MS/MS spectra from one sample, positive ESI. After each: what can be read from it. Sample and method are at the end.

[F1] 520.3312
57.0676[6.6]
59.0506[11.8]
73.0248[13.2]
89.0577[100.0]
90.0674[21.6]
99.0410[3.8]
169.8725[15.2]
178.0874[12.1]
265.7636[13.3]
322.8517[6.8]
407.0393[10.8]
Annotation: Tentative composition C22H50NO12+. This scan alone may not settle the call. Much of the strong signal is not assigned to this ion. Eluted at 1.1 min.

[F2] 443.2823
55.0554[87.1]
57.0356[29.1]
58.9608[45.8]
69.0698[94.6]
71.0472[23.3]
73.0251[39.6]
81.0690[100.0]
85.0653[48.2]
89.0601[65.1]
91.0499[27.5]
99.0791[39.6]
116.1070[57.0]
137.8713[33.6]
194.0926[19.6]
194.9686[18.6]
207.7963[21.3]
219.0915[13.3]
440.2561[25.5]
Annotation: Fragments with one fitting formula: 89.0601 C4H9O2+, 69.0698 C5H9+, 55.0554 C4H7+. Commonly read as 89.0601 (polyethylene glycol unit), though other structures fit. Eluted at 1.2 min.

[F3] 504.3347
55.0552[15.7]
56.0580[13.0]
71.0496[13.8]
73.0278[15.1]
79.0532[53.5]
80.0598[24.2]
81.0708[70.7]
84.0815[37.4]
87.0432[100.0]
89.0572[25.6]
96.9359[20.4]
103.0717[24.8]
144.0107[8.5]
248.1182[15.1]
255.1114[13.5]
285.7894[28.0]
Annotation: Fragments with one fitting formula: 87.0432 C4H7O2+, 84.0815 C5H10N+, 81.0708 C6H9+, 73.0278 C3H5O2+, 55.0552 C4H7+. Commonly read as 84.0815 (lysine or pipecolate immonium), though other structures fit. Eluted at 1.3 min.

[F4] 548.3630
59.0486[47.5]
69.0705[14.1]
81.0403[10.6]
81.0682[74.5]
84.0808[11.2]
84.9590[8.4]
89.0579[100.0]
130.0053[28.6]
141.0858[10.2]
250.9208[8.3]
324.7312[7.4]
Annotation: Fragments with one fitting formula: 89.0579 C4H9O2+, 84.0808 C5H10N+, 69.0705 C5H9+, 59.0486 C3H7O+. Commonly read as 89.0579 (polyethylene glycol unit), though other structures fit. Eluted at 1.3 min.

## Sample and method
Sample origin: Antarctic bacteria
Acquired on: Agilent QTOF
Medium: IMA
Dataset: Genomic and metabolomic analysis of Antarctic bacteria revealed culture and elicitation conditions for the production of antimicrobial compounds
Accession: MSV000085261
